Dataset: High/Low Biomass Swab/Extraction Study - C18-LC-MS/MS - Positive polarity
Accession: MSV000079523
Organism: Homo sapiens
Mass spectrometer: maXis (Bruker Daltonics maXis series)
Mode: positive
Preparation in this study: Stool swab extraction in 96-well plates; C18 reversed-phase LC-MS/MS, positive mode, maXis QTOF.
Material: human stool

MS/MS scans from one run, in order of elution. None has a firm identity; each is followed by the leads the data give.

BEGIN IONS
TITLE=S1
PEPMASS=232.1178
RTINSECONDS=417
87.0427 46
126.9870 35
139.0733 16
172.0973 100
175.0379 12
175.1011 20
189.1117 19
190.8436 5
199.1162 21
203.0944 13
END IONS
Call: Tentative composition C10H18NO5+.
Ranked candidates for C10H17NO5 [M+H]+: 2-[acetyl(2-acetyloxyethyl)amino]ethyl acetate, CC(=O)OCCN(CCOC(C)=O)C(C)=O (0.39) | other (0.61)
Annotated peaks: 87.0427 C4H7O2+ | 172.0973 C8H14NO3+ (loss of C2H4O2) | 189.1117 C9H17O4+ (loss of HNCO)

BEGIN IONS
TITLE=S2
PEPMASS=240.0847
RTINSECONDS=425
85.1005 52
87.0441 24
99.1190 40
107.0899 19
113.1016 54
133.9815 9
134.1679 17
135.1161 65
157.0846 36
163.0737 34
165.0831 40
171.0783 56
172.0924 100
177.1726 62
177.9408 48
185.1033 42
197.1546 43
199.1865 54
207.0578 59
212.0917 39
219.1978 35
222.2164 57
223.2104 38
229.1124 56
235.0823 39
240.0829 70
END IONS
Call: By mass alone: 87.0441 C4H7O2+, 85.1005 C6H13+.

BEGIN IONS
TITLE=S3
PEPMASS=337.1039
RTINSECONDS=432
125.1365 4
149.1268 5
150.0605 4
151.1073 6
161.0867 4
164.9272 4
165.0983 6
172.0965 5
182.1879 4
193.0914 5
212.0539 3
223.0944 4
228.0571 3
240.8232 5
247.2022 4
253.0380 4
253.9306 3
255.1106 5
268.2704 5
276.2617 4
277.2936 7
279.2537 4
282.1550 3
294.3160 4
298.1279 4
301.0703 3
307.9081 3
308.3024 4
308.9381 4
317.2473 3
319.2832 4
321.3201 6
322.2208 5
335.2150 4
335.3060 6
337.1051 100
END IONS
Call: Tentative composition C18H18NaO5+. Another ion of the same compound would help confirm this.
